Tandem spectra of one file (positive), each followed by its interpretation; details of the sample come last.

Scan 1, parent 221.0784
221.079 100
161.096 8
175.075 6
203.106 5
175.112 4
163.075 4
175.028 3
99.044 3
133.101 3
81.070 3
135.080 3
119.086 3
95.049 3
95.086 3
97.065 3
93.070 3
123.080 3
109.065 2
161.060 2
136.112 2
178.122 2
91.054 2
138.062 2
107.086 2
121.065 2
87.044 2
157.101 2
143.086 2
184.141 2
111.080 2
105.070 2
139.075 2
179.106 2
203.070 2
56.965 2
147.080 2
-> C10H14NaO4+; most likely C10H14O4 as [M+Na]+. No structure assigned. This scan alone may not settle the call. (p = 0.73). Retention time: 106 s.
Assigned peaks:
  81.070 = C6H9+
  87.044 = C4H7O2+
  91.054 = C7H7+
  93.070 = C7H9+
  95.049 = C6H7O+
  95.086 = C7H11+
  97.065 = C6H9O+
  99.044 = C5H7O2+
  105.070 = C8H9+
  107.086 = C8H11+
  109.065 = C7H9O+
  111.080 = C7H11O+
  119.086 = C9H11+
  121.065 = C8H9O+
  135.080 = C9H11O+ loss of CH3NaO3
  139.075 = C8H11O2+ loss of C2H3NaO2
  147.080 = C10H11O+ loss of H3NaO3
  161.060 = C10H9O2+ loss of H5NaO2
  163.075 = C10H11O2+ loss of H3NaO2
  221.079 = C10H14NaO4+ (precursor)

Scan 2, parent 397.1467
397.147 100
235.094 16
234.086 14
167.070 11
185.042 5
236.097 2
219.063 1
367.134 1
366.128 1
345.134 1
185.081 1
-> Tentatively Dihydrosyringin, COc1cc(CCCO)cc(OC)c1OC1OC(CO)C(O)C(O)C1O or a related isomer (C17H26O9, [M+Na]+). (p = 0.51). Retention time: 100 s.
Ranked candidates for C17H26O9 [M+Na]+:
  Dihydrosyringin, COc1cc(CCCO)cc(OC)c1OC1OC(CO)C(O)C(O)C1O 0.41
  not listed 0.59
Assigned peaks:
  167.070 = C9H11O3+
  185.042 = C6H10NaO5+
  185.081 = C9H13O4+
  219.063 = C10H12NaO4+
  234.086 = C11H15NaO4+•
  235.094 = C11H16NaO4+
  367.134 = C16H24NaO8+ loss of CH2O
  397.147 = C17H26NaO9+ (precursor)

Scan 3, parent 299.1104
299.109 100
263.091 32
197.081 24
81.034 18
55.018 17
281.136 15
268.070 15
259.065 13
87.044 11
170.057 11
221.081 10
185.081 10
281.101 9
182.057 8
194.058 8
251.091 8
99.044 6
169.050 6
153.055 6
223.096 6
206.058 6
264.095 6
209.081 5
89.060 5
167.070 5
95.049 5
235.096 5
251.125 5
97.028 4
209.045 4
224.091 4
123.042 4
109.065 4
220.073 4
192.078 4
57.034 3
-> Mass differences fit H2O to 281.101. Tentative formulas, best first: C14H19O7+, score 0.61. Top candidate: [M+H]+ of C14H18O7. Under C14H19O7+: peaks explained: 281.101 C14H17O6+, 263.091 C14H15O5+, 251.091 C13H15O5+, 235.096 C13H15O4+, 223.096 C12H15O4+, 221.081 C12H13O4+, 209.081 C11H13O4+, 209.045 C10H9O5+, 197.081 C10H13O4+, 185.081 C9H13O4+, 169.050 C8H9O4+, 167.070 C9H11O3+, 153.055 C8H9O3+, 109.065 C7H9O+, 99.044 C5H7O2+, 97.028 C5H5O2+, 95.049 C6H7O+, 89.060 C4H9O2+, 87.044 C4H7O2+, 81.034 C5H5O+, 57.034 C3H5O+, 55.018 C3H3O+. Retention time: 99 s.

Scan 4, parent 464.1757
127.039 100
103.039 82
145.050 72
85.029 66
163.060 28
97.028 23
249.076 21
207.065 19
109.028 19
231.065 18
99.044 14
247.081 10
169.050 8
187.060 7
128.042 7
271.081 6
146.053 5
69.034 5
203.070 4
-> Tentatively COc1cc(OC2OC(COC(=O)CC(C)(O)CC(=O)O)C(O)C(O)C2O)ccc1O or a related isomer (C19H26O12, [M+NH4]+). (p = 0.51). Retention time: 99 s.
Ranked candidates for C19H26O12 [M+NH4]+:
  COc1cc(OC2OC(COC(=O)CC(C)(O)CC(=O)O)C(O)C(O)C2O)ccc1O 0.28
  not listed 0.72
Assigned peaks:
  69.034 = C4H5O+
  85.029 = C4H5O2+
  97.028 = C5H5O2+
  99.044 = C5H7O2+
  103.039 = C4H7O3+
  109.028 = C6H5O2+
  127.039 = C6H7O3+
  145.050 = C6H9O4+
  163.060 = C6H11O5+
  169.050 = C8H9O4+
  187.060 = C8H11O5+
  203.070 = C12H11O3+
  207.065 = C11H11O4+
  231.065 = C13H11O4+
  247.081 = C10H15O7+
  249.076 = C13H13O5+
  271.081 = C12H15O7+

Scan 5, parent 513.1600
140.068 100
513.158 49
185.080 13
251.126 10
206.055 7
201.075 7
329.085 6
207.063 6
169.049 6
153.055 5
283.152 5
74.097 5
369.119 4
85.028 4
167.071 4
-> C21H30NaO13+; most likely C21H30O13 as [M+Na]+. No structure assigned. Much of the strong signal is not assigned to this ion. Retention time: 100 s.

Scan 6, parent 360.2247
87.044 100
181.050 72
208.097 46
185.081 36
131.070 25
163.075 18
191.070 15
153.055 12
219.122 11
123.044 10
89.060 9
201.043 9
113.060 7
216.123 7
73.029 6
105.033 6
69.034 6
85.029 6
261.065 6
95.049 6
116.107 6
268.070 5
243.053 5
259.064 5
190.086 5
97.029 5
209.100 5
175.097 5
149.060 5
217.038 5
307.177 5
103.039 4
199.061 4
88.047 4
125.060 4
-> Fragments with one fitting formula: 89.060 C4H9O2+, 87.044 C4H7O2+, 85.029 C4H5O2+, 73.029 C3H5O2+. Retention time: 101 s.

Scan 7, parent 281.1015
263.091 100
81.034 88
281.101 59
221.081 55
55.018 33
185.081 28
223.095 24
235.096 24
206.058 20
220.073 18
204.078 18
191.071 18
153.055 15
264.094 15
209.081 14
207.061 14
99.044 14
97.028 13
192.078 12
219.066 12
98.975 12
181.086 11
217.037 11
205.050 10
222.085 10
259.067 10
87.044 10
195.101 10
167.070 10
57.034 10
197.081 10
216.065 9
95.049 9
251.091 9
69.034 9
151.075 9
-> Tentative composition C12H18NaO6+. Another ion of the same compound would help confirm this. (p = 0.61). Retention time: 100 s.
Assigned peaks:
  55.018 = C3H3O+
  57.034 = C3H5O+
  69.034 = C4H5O+
  81.034 = C5H5O+
  87.044 = C4H7O2+
  95.049 = C6H7O+
  97.028 = C5H5O2+
  99.044 = C5H7O2+
  151.075 = C9H11O2+
  153.055 = C8H9O3+
  167.070 = C9H11O3+
  181.086 = C10H13O3+
  185.081 = C9H13O4+ loss of C3H5NaO2
  191.071 = C11H11O3+ loss of CH7NaO3
  192.078 = C11H12O3+•
  195.101 = C11H15O3+ loss of CH3NaO3
  197.081 = C10H13O4+ loss of C2H5NaO2
  204.078 = C12H12O3+•
  209.081 = C11H13O4+ loss of CH5NaO2
  221.081 = C12H13O4+ loss of H5NaO2
  281.101 = C12H18NaO6+ (precursor)

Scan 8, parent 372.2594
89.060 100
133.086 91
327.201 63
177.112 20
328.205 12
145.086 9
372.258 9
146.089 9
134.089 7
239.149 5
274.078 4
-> C16H38NO8+; most likely C16H34O8 as [M+NH4]+. No structure assigned. Likely class: Organooxygen compounds. (p = 0.86). Retention time: 103 s.
Ranked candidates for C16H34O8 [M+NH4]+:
  CCOCCOCCOCCOCCOCCOCCOCCO 0.30
  CCC(O)COCCOCCOCCOCCOCCOCCO 0.05
  not listed 0.65
Assigned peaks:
  89.060 = C4H9O2+
  133.086 = C6H13O3+
  145.086 = C7H13O3+
  177.112 = C8H17O4+
  239.149 = C10H23O6+
  327.201 = C14H31O8+ loss of C2H7N
  372.258 = C16H38NO8+ (precursor)

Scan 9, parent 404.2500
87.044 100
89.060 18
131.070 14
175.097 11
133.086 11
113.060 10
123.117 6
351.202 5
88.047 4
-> Tentative composition C16H38NO10+. Another ion of the same compound would help confirm this. (p = 0.63). Retention time: 104 s.
Assigned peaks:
  87.044 = C4H7O2+
  89.060 = C4H9O2+
  113.060 = C6H9O2+
  123.117 = C9H15+
  131.070 = C6H11O3+
  133.086 = C6H13O3+
  175.097 = C8H15O4+
  351.202 = C16H31O8+ loss of 2 H2O + NH3

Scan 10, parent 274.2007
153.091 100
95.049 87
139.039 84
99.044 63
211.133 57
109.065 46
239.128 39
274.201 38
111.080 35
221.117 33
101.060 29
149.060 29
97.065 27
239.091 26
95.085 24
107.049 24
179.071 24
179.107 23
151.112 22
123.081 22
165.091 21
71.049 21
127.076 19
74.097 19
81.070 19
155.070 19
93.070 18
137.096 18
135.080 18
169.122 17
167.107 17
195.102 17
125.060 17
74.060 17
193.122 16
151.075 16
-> Composition C14H28NO4+; not identified further. This scan alone may not settle the call. (p = 0.93). Retention time: 101 s.
Assigned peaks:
  71.049 = C4H7O+
  81.070 = C6H9+
  93.070 = C7H9+
  95.049 = C6H7O+
  95.085 = C7H11+
  97.065 = C6H9O+
  99.044 = C5H7O2+
  101.060 = C5H9O2+
  107.049 = C7H7O+
  109.065 = C7H9O+
  111.080 = C7H11O+
  125.060 = C7H9O2+
  127.076 = C7H11O2+
  135.080 = C9H11O+
  137.096 = C9H13O+
  139.039 = C7H7O3+
  149.060 = C9H9O2+
  169.122 = C10H17O2+
  179.107 = C11H15O2+ loss of C3H13NO2
  193.122 = C12H17O2+ loss of C2H11NO2
  211.133 = C12H19O3+ loss of C2H9NO
  274.201 = C14H28NO4+ (precursor)

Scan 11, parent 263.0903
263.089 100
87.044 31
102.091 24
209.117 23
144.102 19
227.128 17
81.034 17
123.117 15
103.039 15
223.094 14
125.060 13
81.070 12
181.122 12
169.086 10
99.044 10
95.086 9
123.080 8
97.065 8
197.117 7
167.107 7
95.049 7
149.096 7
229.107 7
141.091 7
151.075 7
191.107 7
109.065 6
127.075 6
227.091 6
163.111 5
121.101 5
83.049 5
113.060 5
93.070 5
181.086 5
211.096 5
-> Tentatively CMPF, CCCc1oc(CCC(=O)O)c(C(=O)O)c1C or a related isomer (C12H16O5, [M+Na]+). This scan alone may not settle the call. (p = 0.67). Retention time: 100 s.
Ranked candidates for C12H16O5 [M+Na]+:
  CMPF, CCCc1oc(CCC(=O)O)c(C(=O)O)c1C 0.31
  not listed 0.69
Assigned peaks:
  81.034 = C5H5O+
  81.070 = C6H9+
  83.049 = C5H7O+
  87.044 = C4H7O2+
  93.070 = C7H9+
  95.049 = C6H7O+
  95.086 = C7H11+
  97.065 = C6H9O+
  99.044 = C5H7O2+
  103.039 = C4H7O3+
  109.065 = C7H9O+
  113.060 = C6H9O2+
  123.117 = C9H15+
  125.060 = C7H9O2+
  127.075 = C7H11O2+
  141.091 = C8H13O2+
  149.096 = C10H13O+
  151.075 = C9H11O2+
  167.107 = C10H15O2+ loss of C2HNaO3
  169.086 = C9H13O3+ loss of C3H3NaO2
  181.086 = C10H13O3+ loss of C2H3NaO2
  211.096 = C11H15O4+ loss of CHNaO
  227.091 = C11H15O5+ loss of CHNa
  263.089 = C12H16NaO5+ (precursor)

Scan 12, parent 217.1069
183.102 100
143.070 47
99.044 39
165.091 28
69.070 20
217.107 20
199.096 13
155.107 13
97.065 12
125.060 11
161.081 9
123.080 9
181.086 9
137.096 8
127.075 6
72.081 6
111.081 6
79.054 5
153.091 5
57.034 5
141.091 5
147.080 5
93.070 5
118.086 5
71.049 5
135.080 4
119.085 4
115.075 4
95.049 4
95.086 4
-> C10H17O5+; most likely C10H16O5 as [M+H]+. No structure assigned. This scan alone may not settle the call. (p = 0.76). Retention time: 101 s.
Assigned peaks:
  57.034 = C3H5O+
  69.070 = C5H9+
  71.049 = C4H7O+
  79.054 = C6H7+
  93.070 = C7H9+
  95.049 = C6H7O+
  95.086 = C7H11+
  97.065 = C6H9O+
  99.044 = C5H7O2+
  111.081 = C7H11O+
  115.075 = C6H11O2+
  119.085 = C9H11+ loss of CH6O5
  125.060 = C7H9O2+ loss of C3H8O3
  127.075 = C7H11O2+ loss of C3H6O3
  135.080 = C9H11O+ loss of CH6O4
  137.096 = C9H13O+ loss of CH4O4
  141.091 = C8H13O2+ loss of C2H4O3
  143.070 = C7H11O3+ loss of C3H6O2
  153.091 = C9H13O2+ loss of CH2O2 + H2O
  155.107 = C9H15O2+ loss of CH2O3
  161.081 = C7H13O4+ loss of C3H4O
  181.086 = C10H13O3+ loss of 2 H2O
  199.096 = C10H15O4+ loss of H2O
  217.107 = C10H17O5+ (precursor)

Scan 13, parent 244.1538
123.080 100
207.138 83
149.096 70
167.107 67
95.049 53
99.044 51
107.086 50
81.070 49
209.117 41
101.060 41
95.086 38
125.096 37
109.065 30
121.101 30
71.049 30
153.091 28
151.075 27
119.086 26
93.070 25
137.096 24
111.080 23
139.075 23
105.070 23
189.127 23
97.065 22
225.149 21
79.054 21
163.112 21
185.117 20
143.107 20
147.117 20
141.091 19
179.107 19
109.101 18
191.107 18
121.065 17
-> C12H22NO4+; most likely C12H18O4 as [M+NH4]+. No structure assigned. (p = 0.81). Retention time: 106 s.
Assigned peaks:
  71.049 = C4H7O+
  79.054 = C6H7+
  81.070 = C6H9+
  93.070 = C7H9+
  95.049 = C6H7O+
  95.086 = C7H11+
  97.065 = C6H9O+
  99.044 = C5H7O2+
  101.060 = C5H9O2+
  105.070 = C8H9+
  107.086 = C8H11+
  109.065 = C7H9O+
  109.101 = C8H13+
  111.080 = C7H11O+
  119.086 = C9H11+
  121.065 = C8H9O+
  137.096 = C9H13O+
  139.075 = C8H11O2+
  141.091 = C8H13O2+
  143.107 = C8H15O2+
  147.117 = C11H15+ loss of CH7NO4
  149.096 = C10H13O+ loss of C2H9NO3
  151.075 = C9H11O2+ loss of C3H11NO2
  153.091 = C9H13O2+ loss of C3H9NO2
  163.112 = C11H15O+ loss of CH7NO3
  167.107 = C10H15O2+ loss of C2H7NO2
  179.107 = C11H15O2+ loss of CH7NO2
  185.117 = C10H17O3+ loss of C2H5NO
  191.107 = C12H15O2+ loss of 2 H2O + NH3
  209.117 = C12H17O3+ loss of H2O + NH3

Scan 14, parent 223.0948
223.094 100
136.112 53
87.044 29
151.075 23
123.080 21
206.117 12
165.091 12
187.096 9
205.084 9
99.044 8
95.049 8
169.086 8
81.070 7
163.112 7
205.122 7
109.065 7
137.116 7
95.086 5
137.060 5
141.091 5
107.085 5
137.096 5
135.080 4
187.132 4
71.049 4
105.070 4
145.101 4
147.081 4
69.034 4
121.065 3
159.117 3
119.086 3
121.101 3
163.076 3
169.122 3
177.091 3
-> C10H16NaO4+; most likely C10H16O4 as [M+Na]+. No structure assigned. This scan alone may not settle the call. (p = 0.79). Retention time: 102 s.
Assigned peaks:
  69.034 = C4H5O+
  71.049 = C4H7O+
  81.070 = C6H9+
  87.044 = C4H7O2+
  95.049 = C6H7O+
  95.086 = C7H11+
  99.044 = C5H7O2+
  105.070 = C8H9+
  107.085 = C8H11+
  109.065 = C7H9O+
  119.086 = C9H11+
  121.065 = C8H9O+
  135.080 = C9H11O+ loss of CH5NaO3
  137.060 = C8H9O2+ loss of C2H7NaO2
  137.096 = C9H13O+ loss of CH3NaO3
  141.091 = C8H13O2+ loss of C2H3NaO2
  147.081 = C10H11O+ loss of H5NaO3
  151.075 = C9H11O2+ loss of CH5NaO2
  163.076 = C10H11O2+ loss of H5NaO2
  165.091 = C10H13O2+ loss of H3NaO2
  169.086 = C9H13O3+ loss of CH3NaO
  187.096 = C9H15O4+ loss of CHNa
  205.084 = C10H14NaO3+ loss of H2O
  223.094 = C10H16NaO4+ (precursor)

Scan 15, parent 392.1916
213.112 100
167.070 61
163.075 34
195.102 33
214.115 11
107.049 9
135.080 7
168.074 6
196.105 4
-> Tentatively Dihydrosyringin, COc1cc(CCCO)cc(OC)c1OC1OC(CO)C(O)C(O)C1O or a related isomer (C17H26O9, [M+NH4]+). Likely class: Organooxygen compounds. (p = 0.62). Retention time: 101 s.
Ranked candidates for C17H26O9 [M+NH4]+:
  Dihydrosyringin, COc1cc(CCCO)cc(OC)c1OC1OC(CO)C(O)C(O)C1O 0.62
  not listed 0.38
Assigned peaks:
  107.049 = C7H7O+
  135.080 = C9H11O+
  163.075 = C10H11O2+
  167.070 = C9H11O3+
  195.102 = C11H15O3+
  213.112 = C11H17O4+

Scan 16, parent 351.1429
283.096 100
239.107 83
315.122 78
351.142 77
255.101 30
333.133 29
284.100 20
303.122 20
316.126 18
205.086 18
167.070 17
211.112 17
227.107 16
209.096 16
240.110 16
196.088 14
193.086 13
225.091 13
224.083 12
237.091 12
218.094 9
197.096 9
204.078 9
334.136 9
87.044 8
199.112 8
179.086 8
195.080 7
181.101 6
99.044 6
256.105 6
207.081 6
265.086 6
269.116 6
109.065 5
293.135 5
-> Mass differences fit H2O to 333.133, 2 H2O to 315.122, C6H10O4 to 205.086. Fragments with one fitting formula: 87.044 C4H7O2+. Tentative formulas, best first: C17H20N4NaO3+, score 0.11. Retention time: 107 s.

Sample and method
Sample origin: Homo sapiens
Mass spectrometer: Q Exactive
Method: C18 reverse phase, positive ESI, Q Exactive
Extract: ethanol-water (9:1)
Material: arm skin swab
Time: day 2
Repository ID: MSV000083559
